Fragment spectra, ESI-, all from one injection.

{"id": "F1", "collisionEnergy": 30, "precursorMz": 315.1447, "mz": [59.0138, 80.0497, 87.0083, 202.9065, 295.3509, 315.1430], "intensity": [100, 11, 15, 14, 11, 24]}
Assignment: Tentative composition C15H23O7-. This scan alone may not settle the call. The spectrum may be mixed. It comes off at 9.2 min.
Assigned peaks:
  m/z 59.0138 C2H3O2-
  m/z 87.0083 C3H3O3-
  m/z 315.1430 C15H23O7- precursor

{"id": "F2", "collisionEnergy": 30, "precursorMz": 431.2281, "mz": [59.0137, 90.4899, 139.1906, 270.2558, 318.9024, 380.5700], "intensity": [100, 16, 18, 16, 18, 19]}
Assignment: Ion formula C21H35O9-; adduct and structure open. This scan alone may not settle the call. The spectrum may be mixed. It comes off at 9.2 min.
Assigned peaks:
  m/z 59.0137 C2H3O2-

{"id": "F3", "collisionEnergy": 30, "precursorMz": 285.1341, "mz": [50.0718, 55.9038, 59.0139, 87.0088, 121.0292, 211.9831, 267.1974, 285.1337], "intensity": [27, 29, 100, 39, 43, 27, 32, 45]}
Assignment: Tentative composition C14H21O6-. The spectrum may be mixed. It comes off at 9.2 min.
Assigned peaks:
  m/z 59.0139 C2H3O2-
  m/z 87.0088 C3H3O3- loss of C11H18O3
  m/z 121.0292 C7H5O2- loss of C7H16O4
  m/z 285.1337 C14H21O6- precursor

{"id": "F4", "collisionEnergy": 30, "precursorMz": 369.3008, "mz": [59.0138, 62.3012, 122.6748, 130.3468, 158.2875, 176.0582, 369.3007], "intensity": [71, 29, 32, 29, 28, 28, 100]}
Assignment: Ion formula C22H41O4-; adduct and structure open. This scan alone may not settle the call. The spectrum may be mixed. It comes off at 9.2 min.

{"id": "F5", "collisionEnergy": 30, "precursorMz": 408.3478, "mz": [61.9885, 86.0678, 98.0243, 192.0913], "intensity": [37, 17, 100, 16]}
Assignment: Tentative composition C25H46NO3-. It comes off at 9.2 min.
Assigned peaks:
  m/z 98.0243 C4H4NO2-

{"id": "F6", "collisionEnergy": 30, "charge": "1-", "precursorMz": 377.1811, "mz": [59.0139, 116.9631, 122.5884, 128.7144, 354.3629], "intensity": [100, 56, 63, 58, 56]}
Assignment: Tentative composition C17H29O9-. This scan alone may not settle the call. Some main peaks are unassigned, so the spectrum may be mixed. It comes off at 9.2 min.

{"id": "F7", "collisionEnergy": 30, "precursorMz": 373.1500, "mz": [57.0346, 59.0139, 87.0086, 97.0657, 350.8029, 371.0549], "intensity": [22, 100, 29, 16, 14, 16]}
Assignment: Ion formula C17H25O9-; adduct and structure open. This scan alone may not settle the call. The spectrum may be mixed. It comes off at 9.2 min.
Assigned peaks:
  m/z 57.0346 C3H5O-
  m/z 59.0139 C2H3O2-
  m/z 87.0086 C3H3O3-
  m/z 97.0657 C6H9O-

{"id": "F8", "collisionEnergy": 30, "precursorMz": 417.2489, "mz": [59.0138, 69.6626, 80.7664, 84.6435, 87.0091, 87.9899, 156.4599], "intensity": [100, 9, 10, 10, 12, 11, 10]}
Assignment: Tentative composition C21H37O8-. The spectrum may be mixed. It comes off at 9.2 min.
Assigned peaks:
  m/z 59.0138 C2H3O2-
  m/z 87.0091 C3H3O3-

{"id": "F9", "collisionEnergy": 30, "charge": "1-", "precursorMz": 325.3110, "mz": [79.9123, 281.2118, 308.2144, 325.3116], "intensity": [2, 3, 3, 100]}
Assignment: Ion formula C21H41O2-; adduct and structure open. This scan alone may not settle the call. It comes off at 9.2 min.

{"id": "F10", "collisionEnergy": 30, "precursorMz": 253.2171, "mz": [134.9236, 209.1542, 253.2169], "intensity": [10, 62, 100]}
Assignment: C16H29O2-; most likely C16H30O2 as [M-H]-. No structure assigned. This scan alone may not settle the call. The spectrum may be mixed. It comes off at 9.2 min.
Assigned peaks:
  m/z 209.1542 C13H21O2- loss of C3H8
  m/z 253.2169 C16H29O2- precursor

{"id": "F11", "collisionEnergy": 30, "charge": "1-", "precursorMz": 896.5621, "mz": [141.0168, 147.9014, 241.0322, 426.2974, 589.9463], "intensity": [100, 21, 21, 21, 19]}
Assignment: Tentative composition C48H83NO12P-. Another ion of the same compound would help confirm this. Some main peaks are unassigned, so the spectrum may be mixed. It comes off at 9.2 min.

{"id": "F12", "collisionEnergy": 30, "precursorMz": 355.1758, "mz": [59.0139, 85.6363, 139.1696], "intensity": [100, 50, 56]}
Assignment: Tentative composition C18H27O7-. This scan alone may not settle the call. The spectrum may be mixed. It comes off at 9.2 min.

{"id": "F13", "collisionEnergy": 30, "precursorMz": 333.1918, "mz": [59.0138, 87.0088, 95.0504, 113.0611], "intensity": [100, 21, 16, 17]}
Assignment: Tentative composition C16H29O7-. The spectrum may be mixed. It comes off at 9.2 min.
Assigned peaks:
  m/z 59.0138 C2H3O2-
  m/z 87.0088 C3H3O3-
  m/z 95.0504 C6H7O-
  m/z 113.0611 C6H9O2-

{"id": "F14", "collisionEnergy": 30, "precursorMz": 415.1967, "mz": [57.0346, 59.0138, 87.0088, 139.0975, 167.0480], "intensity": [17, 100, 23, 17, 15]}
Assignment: Ion formula C20H31O9-; adduct and structure open. This scan alone may not settle the call. The spectrum may be mixed. It comes off at 9.2 min.
Assigned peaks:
  m/z 57.0346 C3H5O-
  m/z 59.0138 C2H3O2-
  m/z 87.0088 C3H3O3-

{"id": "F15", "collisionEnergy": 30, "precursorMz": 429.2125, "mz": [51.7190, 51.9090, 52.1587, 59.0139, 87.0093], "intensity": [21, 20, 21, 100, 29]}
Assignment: Tentative composition C21H33O9-. The spectrum may be mixed. It comes off at 9.2 min.
Assigned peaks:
  m/z 59.0139 C2H3O2-
  m/z 87.0093 C3H3O3-

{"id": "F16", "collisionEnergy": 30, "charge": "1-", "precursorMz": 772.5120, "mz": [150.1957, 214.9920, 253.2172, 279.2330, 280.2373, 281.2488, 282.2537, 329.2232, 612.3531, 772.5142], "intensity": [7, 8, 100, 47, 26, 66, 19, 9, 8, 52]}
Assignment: Tentative composition C41H75NO10P-. This spectrum alone may not be enough to confirm it. It comes off at 9.2 min.
Assigned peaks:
  m/z 253.2172 C16H29O2-
  m/z 279.2330 C18H31O2-
  m/z 281.2488 C18H33O2-
  m/z 772.5142 C41H75NO10P- precursor
Possible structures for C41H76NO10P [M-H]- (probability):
  CCCCCC=CCC=CCCCCCCCC(=O)OC(COC(=O)CCCCCCCCCCCCCCC)COP(=O)(O)OCCNCC(=O)O, p=0.09
  not listed, p=0.91

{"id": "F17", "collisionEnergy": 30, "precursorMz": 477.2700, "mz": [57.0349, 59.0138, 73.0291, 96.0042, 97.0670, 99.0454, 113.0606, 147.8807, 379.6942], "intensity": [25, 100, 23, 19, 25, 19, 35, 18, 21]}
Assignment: Tentative composition C23H41O10-. Another ion of the same compound would help confirm this. The spectrum may be mixed. It comes off at 9.2 min.
Assigned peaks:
  m/z 57.0349 C3H5O-
  m/z 59.0138 C2H3O2-
  m/z 73.0291 C3H5O2-
  m/z 99.0454 C5H7O2-
  m/z 113.0606 C6H9O2-

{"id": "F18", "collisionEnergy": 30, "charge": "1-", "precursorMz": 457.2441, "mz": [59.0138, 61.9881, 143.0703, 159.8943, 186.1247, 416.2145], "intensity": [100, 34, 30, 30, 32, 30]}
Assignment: Tentative composition C23H37O9-. This scan alone may not settle the call. The spectrum may be mixed. It comes off at 9.2 min.

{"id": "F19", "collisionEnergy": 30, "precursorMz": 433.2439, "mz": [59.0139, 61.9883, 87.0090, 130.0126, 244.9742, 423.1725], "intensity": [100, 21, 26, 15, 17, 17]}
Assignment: Tentative composition C21H37O9-. The spectrum may be mixed. It comes off at 9.2 min.
Assigned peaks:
  m/z 59.0139 C2H3O2-
  m/z 87.0090 C3H3O3-

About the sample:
Source: Caenorhabditis elegans
Instrument: Thermo Orbitrap ID-X Tribrid
Medium: NGM plates with OP50, 51 mM NaCl
Material: whole worms (day 1 adults)
Genotype: osm-8(dr170) mutant
Time: day 1 adult
Method: negative mode lipidomics, C18
Sample metadata: sample source: C.Elegans tissue
Data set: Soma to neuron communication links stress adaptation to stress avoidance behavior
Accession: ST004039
